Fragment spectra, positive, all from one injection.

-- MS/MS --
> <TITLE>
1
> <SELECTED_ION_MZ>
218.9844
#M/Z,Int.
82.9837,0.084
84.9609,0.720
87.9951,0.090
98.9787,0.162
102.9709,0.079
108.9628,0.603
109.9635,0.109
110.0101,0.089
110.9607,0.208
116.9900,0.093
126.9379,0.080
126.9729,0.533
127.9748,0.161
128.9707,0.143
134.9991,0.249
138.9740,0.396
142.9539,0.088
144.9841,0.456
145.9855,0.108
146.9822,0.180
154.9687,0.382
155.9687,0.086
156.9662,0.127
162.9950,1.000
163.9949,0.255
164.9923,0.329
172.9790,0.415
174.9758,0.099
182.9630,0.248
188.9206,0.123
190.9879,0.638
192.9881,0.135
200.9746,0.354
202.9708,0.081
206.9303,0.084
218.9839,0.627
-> Reads as inorganic or metal-containing ion. Confidence 0.80. RT 0.2 min.

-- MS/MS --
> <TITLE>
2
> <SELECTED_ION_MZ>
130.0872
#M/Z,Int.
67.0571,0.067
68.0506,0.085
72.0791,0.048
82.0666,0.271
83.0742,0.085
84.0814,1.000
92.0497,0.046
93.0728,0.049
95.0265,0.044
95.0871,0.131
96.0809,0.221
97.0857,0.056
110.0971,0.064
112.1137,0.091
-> Likely formula C6H11NO2 ([M+H]+, ion C6H12NO2+). This scan alone may not settle the call. Confidence 0.87. RT 0.3 min.
Chance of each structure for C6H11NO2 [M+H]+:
  N-Methyl-L-proline, CN1CCCC1C(=O)O (10%)
  not listed (90%)
Annotated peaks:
  68.0506: C4H6N+ loss of C2H6O2
  84.0814: C5H10N+ loss of CH2O2

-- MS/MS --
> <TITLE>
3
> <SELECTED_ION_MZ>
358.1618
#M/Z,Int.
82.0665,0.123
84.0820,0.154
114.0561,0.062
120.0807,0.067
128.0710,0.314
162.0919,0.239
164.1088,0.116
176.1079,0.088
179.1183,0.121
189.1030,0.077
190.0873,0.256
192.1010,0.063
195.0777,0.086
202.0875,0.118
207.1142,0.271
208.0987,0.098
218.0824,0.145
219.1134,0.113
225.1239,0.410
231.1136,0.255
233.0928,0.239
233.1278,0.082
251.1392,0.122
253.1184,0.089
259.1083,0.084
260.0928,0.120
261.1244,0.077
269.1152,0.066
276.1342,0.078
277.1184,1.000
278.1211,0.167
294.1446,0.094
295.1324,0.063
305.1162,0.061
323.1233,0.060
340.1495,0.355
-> Likely formula C15H23N3O7 ([M+H]+, ion C15H24N3O7+). Class: Carboxylic acids and derivatives. Confidence 0.77. RT 0.4 min.
Annotated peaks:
  82.0665: C5H8N+
  84.0820: C5H10N+
  114.0561: C5H8NO2+
  120.0807: C8H10N+
  128.0710: C6H10NO2+
  162.0919: C10H12NO+
  164.1088: C10H14NO+
  176.1079: C11H14NO+
  179.1183: C10H15N2O+
  189.1030: C11H13N2O+
  190.0873: C11H12NO2+
  195.0777: C9H11N2O3+
  202.0875: C12H12NO2+
  207.1142: C11H15N2O2+
  208.0987: C11H14NO3+
  218.0824: C12H12NO3+
  219.1134: C12H15N2O2+
  225.1239: C11H17N2O3+
  231.1136: C13H15N2O2+
  233.0928: C12H13N2O3+
  251.1392: C13H19N2O3+
  253.1184: C12H17N2O4+
  259.1083: C14H15N2O3+ loss of CH9NO4
  260.0928: C14H14NO4+ loss of CH10N2O3
  261.1244: C14H17N2O3+ loss of CH7NO4
  269.1152: C12H17N2O5+ loss of C3H7NO2
  276.1342: C14H18N3O3+ loss of CH6O4
  277.1184: C14H17N2O4+ loss of CH7NO3
  305.1162: C15H17N2O5+ loss of 2 H2O + NH3

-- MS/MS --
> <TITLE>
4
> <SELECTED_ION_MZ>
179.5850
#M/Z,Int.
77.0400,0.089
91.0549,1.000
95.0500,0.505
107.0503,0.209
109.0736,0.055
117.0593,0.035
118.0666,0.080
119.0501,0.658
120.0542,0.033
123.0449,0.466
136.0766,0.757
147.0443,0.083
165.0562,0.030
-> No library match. No confident formula. RT 0.4 min.

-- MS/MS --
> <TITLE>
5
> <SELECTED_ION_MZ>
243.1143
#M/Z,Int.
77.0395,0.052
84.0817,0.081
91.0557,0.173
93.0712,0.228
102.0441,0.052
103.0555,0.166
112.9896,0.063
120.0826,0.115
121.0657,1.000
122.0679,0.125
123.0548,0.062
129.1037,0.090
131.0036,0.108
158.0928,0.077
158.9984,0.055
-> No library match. Candidate ion formulas, none certain: C12H20O3P+ (39% of fragment height); C14H15N2O2+ (50% of fragment height). By mass alone: 121.0657 C8H9O+, 103.0555 C8H7+, 93.0712 C7H9+, 84.0817 C5H10N+, 77.0395 C6H5+. RT 0.6 min.

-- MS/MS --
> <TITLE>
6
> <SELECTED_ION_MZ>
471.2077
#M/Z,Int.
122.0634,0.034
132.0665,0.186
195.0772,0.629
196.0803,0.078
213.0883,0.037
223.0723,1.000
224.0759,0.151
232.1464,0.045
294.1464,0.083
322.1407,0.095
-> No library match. Candidate ion formulas, none certain: C24H31N4O4S+ (90% of fragment height). By mass alone: 132.0665 C5H10NO3+. RT 0.8 min.

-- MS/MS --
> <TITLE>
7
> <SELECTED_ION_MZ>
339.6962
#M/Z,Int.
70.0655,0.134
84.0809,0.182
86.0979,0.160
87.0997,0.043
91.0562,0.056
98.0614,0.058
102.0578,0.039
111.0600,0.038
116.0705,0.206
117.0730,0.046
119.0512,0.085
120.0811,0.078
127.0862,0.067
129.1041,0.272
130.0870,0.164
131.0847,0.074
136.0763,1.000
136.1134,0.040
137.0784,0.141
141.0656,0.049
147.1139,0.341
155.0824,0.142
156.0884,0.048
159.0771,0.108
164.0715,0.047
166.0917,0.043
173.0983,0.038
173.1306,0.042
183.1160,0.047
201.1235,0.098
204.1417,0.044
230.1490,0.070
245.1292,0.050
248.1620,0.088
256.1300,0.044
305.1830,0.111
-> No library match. No confident formula. By mass alone: 130.0870 C6H12NO2+, 120.0811 C8H10N+, 116.0705 C5H10NO2+, 98.0614 C5H8NO+, 84.0809 C5H10N+, 70.0655 C4H8N+. Often a marker: 84.0809 (lysine or pipecolate immonium); isomers are possible. RT 2.4 min.

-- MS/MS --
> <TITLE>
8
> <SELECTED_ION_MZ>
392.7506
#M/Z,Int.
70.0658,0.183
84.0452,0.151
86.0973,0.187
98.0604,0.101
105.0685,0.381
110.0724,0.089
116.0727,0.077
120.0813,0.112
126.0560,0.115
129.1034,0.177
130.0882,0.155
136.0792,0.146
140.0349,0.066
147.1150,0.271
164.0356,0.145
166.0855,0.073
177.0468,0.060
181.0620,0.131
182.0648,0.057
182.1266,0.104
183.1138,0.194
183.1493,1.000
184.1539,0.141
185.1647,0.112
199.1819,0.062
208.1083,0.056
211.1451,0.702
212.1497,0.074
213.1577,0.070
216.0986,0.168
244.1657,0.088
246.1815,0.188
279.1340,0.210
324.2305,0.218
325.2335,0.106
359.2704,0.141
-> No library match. No confident formula. By mass alone: 140.0349 C6H6NO3+, 129.1034 C6H13N2O+, 126.0560 C6H8NO2+, 120.0813 C8H10N+, 86.0973 C5H12N+, 84.0452 C4H6NO+, 70.0658 C4H8N+. Often a marker: 86.0973 (leucine or isoleucine immonium), 84.0452 (glutamate or glutamine fragment), 70.0658 (proline immonium); isomers are possible. RT 2.9 min.

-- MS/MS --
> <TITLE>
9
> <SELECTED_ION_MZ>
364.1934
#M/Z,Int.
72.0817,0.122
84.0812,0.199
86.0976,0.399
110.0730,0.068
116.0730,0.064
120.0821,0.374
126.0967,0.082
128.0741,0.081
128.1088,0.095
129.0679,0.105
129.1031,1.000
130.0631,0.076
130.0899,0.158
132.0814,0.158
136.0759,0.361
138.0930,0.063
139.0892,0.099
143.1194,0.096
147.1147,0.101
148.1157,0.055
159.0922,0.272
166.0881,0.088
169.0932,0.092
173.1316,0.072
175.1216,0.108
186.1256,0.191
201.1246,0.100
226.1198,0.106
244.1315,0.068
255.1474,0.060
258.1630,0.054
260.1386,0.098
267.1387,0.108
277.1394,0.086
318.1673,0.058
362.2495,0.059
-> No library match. No confident formula. By mass alone: 159.0922 C10H11N2+, 143.1194 C7H15N2O+, 138.0930 C8H12NO+, 132.0814 C9H10N+, 129.1031 C6H13N2O+, 120.0821 C8H10N+, 86.0976 C5H12N+, 84.0812 C5H10N+, 72.0817 C4H10N+. Often a marker: 159.0922 (tryptophan immonium), 120.0821 (phenylalanine immonium), 86.0976 (leucine or isoleucine immonium); isomers are possible. RT 3.0 min.

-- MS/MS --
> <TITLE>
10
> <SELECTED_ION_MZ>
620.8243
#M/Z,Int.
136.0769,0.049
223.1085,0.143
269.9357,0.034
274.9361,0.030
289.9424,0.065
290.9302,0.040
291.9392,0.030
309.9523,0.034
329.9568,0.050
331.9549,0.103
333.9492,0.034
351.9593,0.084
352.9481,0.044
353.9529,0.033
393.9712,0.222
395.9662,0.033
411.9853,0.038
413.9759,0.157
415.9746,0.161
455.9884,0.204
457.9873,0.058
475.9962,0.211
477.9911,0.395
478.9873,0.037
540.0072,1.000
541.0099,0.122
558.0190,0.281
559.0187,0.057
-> Reads as inorganic or metal-containing ion. Confidence 0.80. RT 3.0 min.

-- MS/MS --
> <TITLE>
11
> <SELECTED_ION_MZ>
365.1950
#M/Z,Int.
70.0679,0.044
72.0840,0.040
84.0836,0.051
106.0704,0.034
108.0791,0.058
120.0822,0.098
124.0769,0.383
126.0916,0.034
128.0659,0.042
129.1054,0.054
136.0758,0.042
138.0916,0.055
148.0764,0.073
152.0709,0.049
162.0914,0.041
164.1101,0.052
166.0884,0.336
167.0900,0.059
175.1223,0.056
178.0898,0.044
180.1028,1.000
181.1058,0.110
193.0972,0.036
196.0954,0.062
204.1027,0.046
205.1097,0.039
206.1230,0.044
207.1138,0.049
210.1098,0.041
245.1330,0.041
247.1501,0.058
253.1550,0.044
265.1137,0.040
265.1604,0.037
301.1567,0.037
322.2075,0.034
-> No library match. No confident formula. By mass alone: 124.0769 C7H10NO+, 120.0822 C8H10N+. RT 3.1 min.

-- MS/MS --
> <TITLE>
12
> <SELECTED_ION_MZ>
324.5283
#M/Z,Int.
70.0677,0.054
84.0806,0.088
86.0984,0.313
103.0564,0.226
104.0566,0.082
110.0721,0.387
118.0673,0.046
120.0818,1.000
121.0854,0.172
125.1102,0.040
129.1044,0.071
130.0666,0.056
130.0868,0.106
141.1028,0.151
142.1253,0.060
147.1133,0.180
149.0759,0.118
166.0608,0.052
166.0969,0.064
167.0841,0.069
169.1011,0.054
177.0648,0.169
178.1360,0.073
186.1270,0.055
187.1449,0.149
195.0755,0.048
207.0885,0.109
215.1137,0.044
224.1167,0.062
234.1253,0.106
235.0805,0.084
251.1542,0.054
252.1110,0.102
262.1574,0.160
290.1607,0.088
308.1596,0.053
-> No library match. No confident formula. By mass alone: 120.0818 C8H10N+, 84.0806 C5H10N+. Often a marker: 120.0818 (phenylalanine immonium); isomers are possible. RT 3.1 min.

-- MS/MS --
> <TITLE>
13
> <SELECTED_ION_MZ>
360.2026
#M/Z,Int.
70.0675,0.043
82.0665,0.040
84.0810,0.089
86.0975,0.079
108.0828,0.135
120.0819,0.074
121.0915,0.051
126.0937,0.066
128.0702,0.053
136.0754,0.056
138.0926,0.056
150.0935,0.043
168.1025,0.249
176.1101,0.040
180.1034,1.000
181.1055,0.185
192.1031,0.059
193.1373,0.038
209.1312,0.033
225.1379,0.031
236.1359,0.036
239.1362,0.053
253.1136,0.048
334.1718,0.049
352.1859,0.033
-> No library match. No confident formula. By mass alone: 138.0926 C8H12NO+, 120.0819 C8H10N+, 86.0975 C5H12N+, 84.0810 C5H10N+. RT 3.2 min.

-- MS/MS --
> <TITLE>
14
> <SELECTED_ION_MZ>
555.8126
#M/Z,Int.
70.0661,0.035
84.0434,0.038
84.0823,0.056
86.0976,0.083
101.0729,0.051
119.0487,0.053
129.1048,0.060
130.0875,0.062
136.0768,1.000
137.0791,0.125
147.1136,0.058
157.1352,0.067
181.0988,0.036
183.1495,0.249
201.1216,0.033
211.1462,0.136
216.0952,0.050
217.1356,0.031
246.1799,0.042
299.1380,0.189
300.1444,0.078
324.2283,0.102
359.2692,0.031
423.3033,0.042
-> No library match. No confident formula. By mass alone: 157.1352 C8H17N2O+, 147.1136 C6H15N2O2+, 136.0768 C8H10NO+, 130.0875 C6H12NO2+, 86.0976 C5H12N+. Often a marker: 136.0768 (tyrosine immonium); isomers are possible. RT 3.3 min.

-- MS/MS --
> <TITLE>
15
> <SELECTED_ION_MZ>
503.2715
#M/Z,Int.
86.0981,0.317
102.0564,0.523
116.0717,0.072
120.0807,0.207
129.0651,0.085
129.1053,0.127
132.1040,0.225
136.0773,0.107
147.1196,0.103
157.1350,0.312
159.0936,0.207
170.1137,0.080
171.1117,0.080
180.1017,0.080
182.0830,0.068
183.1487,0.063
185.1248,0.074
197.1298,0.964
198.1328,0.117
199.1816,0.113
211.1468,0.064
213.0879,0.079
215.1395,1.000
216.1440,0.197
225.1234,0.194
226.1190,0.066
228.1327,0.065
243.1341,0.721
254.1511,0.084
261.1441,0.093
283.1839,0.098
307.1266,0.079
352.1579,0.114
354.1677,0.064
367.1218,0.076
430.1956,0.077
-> Tentatively CC(C)CC(N)C(=O)NC(CCC(=O)O)C(=O)NC(CCC(=O)O)C(=O)NC(CC(C)C)C(=O)O or a related isomer (C22H38N4O9, [M+H]+). Class: Polypeptides. This scan alone may not settle the call. Confidence 0.51. RT 3.4 min.
Chance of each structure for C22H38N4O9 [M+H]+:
  CC(C)CC(N)C(=O)NC(CCC(=O)O)C(=O)NC(CCC(=O)O)C(=O)NC(CC(C)C)C(=O)O (27%)
  not listed (73%)
Annotated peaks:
  102.0564: C4H8NO2+
  116.0717: C5H10NO2+
  120.0807: C8H10N+
  136.0773: C8H10NO+
  157.1350: C8H17N2O+
  182.0830: C9H12NO3+
  197.1298: C10H17N2O2+
  199.1816: C11H23N2O+
  213.0879: C9H13N2O4+
  215.1395: C10H19N2O3+
  225.1234: C11H17N2O3+
  226.1190: C10H16N3O3+
  243.1341: C11H19N2O4+
  254.1511: C12H20N3O3+
  307.1266: C10H19N4O7+
  354.1677: C16H24N3O6+

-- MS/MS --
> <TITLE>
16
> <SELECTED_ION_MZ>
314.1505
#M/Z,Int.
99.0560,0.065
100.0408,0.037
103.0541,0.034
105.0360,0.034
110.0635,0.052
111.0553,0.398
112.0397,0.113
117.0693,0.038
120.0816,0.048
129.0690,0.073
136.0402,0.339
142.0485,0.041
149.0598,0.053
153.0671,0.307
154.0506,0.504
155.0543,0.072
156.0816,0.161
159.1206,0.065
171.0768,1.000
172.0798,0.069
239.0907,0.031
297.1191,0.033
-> Tentative composition C17H20N3O3+. Confidence 0.67. RT 4.0 min.
Annotated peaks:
  99.0560: C4H7N2O+
  111.0553: C5H7N2O+
  112.0397: C5H6NO2+
  120.0816: C8H10N+
  136.0402: C7H6NO2+
  149.0598: C9H9O2+
  153.0671: C7H9N2O2+
  154.0506: C7H8NO3+
  156.0816: C11H10N+
  171.0768: C7H11N2O3+

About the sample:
Sample origin: Acinonyx jubatus
Mass spectrometer: maXis
Study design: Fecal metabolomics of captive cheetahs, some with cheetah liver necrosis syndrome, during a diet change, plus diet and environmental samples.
Material: feces
Time: day 7 of diet change
Health: healthy
Dataset: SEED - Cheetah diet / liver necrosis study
Keywords: cheetah, liver, diet, food, fecal
